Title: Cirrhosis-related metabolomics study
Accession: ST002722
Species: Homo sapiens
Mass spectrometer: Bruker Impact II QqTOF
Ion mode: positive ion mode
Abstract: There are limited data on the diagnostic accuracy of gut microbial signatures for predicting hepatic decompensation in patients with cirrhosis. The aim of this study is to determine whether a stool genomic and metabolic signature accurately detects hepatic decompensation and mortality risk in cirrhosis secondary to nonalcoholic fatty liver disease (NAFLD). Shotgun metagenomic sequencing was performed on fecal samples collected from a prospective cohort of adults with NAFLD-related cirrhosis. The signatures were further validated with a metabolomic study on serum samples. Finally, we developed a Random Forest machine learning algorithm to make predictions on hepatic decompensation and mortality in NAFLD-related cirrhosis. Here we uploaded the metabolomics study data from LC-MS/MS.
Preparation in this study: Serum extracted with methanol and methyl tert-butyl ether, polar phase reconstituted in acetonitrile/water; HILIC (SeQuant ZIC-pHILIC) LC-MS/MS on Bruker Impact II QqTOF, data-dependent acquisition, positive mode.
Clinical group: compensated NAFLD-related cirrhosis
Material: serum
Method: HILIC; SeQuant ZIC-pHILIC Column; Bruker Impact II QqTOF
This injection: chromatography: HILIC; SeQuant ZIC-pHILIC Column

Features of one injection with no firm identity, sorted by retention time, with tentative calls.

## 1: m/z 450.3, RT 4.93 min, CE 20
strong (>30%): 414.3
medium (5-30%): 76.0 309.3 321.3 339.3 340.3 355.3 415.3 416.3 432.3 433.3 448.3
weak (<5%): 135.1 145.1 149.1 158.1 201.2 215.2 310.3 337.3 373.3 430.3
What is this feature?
Best ion formula, uncertain: C26H44NO5+. This scan alone may not settle the call.

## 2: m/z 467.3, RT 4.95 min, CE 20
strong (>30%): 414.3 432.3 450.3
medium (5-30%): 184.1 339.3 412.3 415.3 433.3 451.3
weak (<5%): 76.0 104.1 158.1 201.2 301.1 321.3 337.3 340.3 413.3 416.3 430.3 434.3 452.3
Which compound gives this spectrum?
[M+NH4]+ of C26H43NO5; probably Glycoursodeoxycholic acid, CC(CCC(=O)NCC(=O)O)C1CCC2C3C(O)CC4CC(O)CCC4(C)C3CCC12C or a near isomer. This scan alone may not settle the call.
Possible structures for C26H43NO5 [M+NH4]+ (probability): Glycohyodeoxycholic acid, CC(CCC(=O)NCC(=O)O)C1CCC2C3CC(O)C4CC(O)CCC4(C)C3CCC12C 0.09; Glycoursodeoxycholic acid, CC(CCC(=O)NCC(=O)O)C1CCC2C3C(O)CC4CC(O)CCC4(C)C3CCC12C 0.08; glycodeoxycholic acid, CC(CCC(=O)NCC(=O)O)C1CCC2C3CCC4CC(O)CCC4(C)C3CC(O)C12C 0.06; something else 0.77

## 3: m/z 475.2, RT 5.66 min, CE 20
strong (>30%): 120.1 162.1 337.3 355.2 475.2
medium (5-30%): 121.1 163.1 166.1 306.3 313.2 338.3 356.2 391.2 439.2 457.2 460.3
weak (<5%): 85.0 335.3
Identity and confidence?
Best ion formula, uncertain: C21H41KO7P+. This ion alone may not settle the call.
